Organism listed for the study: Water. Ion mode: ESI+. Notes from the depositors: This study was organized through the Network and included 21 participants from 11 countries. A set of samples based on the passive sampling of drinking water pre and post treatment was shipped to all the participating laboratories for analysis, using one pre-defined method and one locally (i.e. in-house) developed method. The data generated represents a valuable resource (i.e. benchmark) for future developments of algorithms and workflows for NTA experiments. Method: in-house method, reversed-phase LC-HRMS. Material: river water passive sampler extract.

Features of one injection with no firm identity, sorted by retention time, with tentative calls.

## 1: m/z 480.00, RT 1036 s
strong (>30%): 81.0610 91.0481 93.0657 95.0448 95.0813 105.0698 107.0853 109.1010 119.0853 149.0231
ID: Fragments with one fitting formula: 149.0231 C8H5O3+, 119.0853 C9H11+, 109.1010 C8H13+, 107.0853 C8H11+, 105.0698 C8H9+. Possible markers: 149.0231 (phthalate). No formula scored well. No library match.

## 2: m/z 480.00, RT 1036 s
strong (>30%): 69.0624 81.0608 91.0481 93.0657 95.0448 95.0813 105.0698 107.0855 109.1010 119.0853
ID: Fragments with one fitting formula: 119.0853 C9H11+, 109.1010 C8H13+, 107.0855 C8H11+, 105.0698 C8H9+. No formula scored well. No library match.

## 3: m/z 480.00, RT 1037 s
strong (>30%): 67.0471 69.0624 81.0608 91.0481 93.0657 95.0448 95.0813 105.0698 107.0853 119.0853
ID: Fragments with one fitting formula: 119.0853 C9H11+, 107.0853 C8H11+, 105.0698 C8H9+. No formula scored well. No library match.

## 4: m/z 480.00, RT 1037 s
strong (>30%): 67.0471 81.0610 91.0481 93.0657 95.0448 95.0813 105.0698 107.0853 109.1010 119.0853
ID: Fragments with one fitting formula: 119.0853 C9H11+, 109.1010 C8H13+, 107.0853 C8H11+, 105.0698 C8H9+. No formula scored well. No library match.

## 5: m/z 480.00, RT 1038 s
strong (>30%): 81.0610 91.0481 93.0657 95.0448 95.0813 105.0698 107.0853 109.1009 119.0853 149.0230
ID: Fragments with one fitting formula: 149.0230 C8H5O3+, 119.0853 C9H11+, 109.1009 C8H13+, 107.0853 C8H11+, 105.0698 C8H9+. Possible markers: 149.0230 (phthalate). No formula scored well. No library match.

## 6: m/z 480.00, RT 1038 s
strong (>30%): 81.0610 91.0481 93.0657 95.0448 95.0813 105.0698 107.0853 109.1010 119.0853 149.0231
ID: Fragments with one fitting formula: 149.0231 C8H5O3+, 119.0853 C9H11+, 109.1010 C8H13+, 107.0853 C8H11+, 105.0698 C8H9+. Possible markers: 149.0231 (phthalate). No formula scored well. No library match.

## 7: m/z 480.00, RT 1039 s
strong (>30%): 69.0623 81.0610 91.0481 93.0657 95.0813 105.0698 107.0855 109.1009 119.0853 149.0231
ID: Fragments with one fitting formula: 149.0231 C8H5O3+, 119.0853 C9H11+, 109.1009 C8H13+, 107.0855 C8H11+, 105.0698 C8H9+. Possible markers: 149.0231 (phthalate). No formula scored well. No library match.

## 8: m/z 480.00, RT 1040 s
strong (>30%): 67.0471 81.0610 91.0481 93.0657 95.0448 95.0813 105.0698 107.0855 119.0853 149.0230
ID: Fragments with one fitting formula: 149.0230 C8H5O3+, 119.0853 C9H11+, 107.0855 C8H11+, 105.0698 C8H9+. Possible markers: 149.0230 (phthalate). No formula scored well. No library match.

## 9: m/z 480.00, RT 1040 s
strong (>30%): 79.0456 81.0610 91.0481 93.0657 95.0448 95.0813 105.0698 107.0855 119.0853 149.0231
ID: Fragments with one fitting formula: 149.0231 C8H5O3+, 119.0853 C9H11+, 107.0855 C8H11+, 105.0698 C8H9+. Possible markers: 149.0231 (phthalate). No formula scored well. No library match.

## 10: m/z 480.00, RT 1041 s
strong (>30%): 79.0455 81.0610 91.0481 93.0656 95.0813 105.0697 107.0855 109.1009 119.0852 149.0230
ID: Fragments with one fitting formula: 149.0230 C8H5O3+, 119.0852 C9H11+, 109.1009 C8H13+, 107.0855 C8H11+, 105.0697 C8H9+. Possible markers: 149.0230 (phthalate). No formula scored well. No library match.

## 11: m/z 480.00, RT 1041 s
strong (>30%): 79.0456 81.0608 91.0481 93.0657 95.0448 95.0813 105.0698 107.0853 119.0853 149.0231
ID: Fragments with one fitting formula: 149.0231 C8H5O3+, 119.0853 C9H11+, 107.0853 C8H11+, 105.0698 C8H9+. Possible markers: 149.0231 (phthalate). No formula scored well. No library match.

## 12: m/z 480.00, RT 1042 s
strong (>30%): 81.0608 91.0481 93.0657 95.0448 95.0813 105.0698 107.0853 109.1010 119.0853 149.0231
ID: Fragments with one fitting formula: 149.0231 C8H5O3+, 119.0853 C9H11+, 109.1010 C8H13+, 107.0853 C8H11+, 105.0698 C8H9+. Possible markers: 149.0231 (phthalate). No formula scored well. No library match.

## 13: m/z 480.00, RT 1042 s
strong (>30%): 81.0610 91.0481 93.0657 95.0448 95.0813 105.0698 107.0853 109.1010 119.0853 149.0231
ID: Fragments with one fitting formula: 149.0231 C8H5O3+, 119.0853 C9H11+, 109.1010 C8H13+, 107.0853 C8H11+, 105.0698 C8H9+. Possible markers: 149.0231 (phthalate). No formula scored well. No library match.

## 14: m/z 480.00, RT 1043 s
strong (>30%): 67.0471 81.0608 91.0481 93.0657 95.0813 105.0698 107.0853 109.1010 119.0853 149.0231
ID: Fragments with one fitting formula: 149.0231 C8H5O3+, 119.0853 C9H11+, 109.1010 C8H13+, 107.0853 C8H11+, 105.0698 C8H9+. Possible markers: 149.0231 (phthalate). No formula scored well. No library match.

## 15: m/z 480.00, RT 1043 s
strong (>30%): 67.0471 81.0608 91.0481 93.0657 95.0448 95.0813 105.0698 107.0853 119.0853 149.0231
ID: Reads as metal adduct ion. A better scan would help confirm this. Estimated probability 0.72.

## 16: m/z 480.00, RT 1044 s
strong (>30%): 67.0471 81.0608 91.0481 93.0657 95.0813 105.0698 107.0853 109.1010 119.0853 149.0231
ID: Reads as metal adduct ion. A better scan would help confirm this. Estimated probability 0.72.

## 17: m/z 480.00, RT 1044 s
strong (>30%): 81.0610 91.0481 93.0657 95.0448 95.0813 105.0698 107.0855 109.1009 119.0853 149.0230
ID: Reads as metal adduct ion. A better scan would help confirm this. Estimated probability 0.72.

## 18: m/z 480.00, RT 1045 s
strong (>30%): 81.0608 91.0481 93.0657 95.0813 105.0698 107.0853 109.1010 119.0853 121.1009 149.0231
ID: Reads as metal adduct ion. A better scan would help confirm this. Estimated probability 0.72.

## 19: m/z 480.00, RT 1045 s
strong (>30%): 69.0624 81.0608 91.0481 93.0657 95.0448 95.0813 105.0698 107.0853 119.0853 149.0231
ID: Reads as metal adduct ion. A better scan would help confirm this. Estimated probability 0.72.

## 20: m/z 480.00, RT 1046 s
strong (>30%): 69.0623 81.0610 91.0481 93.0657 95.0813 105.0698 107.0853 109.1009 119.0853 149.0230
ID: Reads as metal adduct ion. A better scan would help confirm this. Estimated probability 0.72.

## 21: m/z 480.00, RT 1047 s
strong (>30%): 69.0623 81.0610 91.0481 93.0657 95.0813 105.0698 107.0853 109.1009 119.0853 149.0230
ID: Reads as metal adduct ion. A better scan would help confirm this. Estimated probability 0.72.

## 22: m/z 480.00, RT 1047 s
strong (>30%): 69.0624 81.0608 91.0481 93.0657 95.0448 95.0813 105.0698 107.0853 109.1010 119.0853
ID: Reads as metal adduct ion. A better scan would help confirm this. Estimated probability 0.72.

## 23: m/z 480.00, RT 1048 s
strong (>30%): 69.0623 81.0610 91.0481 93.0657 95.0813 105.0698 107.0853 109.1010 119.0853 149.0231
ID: Reads as metal adduct ion. A better scan would help confirm this. Estimated probability 0.72.

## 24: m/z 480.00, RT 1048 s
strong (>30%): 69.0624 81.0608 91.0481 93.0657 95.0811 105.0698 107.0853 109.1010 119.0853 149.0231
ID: Reads as metal adduct ion. A better scan would help confirm this. Estimated probability 0.72.

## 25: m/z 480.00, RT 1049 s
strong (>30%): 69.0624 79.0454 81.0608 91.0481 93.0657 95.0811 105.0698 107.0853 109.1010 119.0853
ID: Reads as metal adduct ion. A better scan would help confirm this. Estimated probability 0.72.

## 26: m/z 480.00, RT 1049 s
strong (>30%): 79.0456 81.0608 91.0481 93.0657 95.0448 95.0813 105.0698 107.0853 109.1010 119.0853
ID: Reads as metal adduct ion. A better scan would help confirm this. Estimated probability 0.72.

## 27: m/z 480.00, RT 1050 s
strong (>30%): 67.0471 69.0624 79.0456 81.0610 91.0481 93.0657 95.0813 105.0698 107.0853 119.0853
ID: Reads as metal adduct ion. A better scan would help confirm this. Estimated probability 0.72.

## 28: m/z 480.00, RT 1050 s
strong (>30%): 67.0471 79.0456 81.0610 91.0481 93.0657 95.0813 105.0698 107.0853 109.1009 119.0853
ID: Reads as metal adduct ion. A better scan would help confirm this. Estimated probability 0.72.

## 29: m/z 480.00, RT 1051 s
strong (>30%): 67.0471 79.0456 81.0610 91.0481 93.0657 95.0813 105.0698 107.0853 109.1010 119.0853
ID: Reads as metal adduct ion. A better scan would help confirm this. Estimated probability 0.72.

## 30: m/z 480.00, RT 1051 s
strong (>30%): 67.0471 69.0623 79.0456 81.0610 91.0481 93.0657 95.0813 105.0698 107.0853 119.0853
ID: Reads as metal adduct ion. A better scan would help confirm this. Estimated probability 0.72.
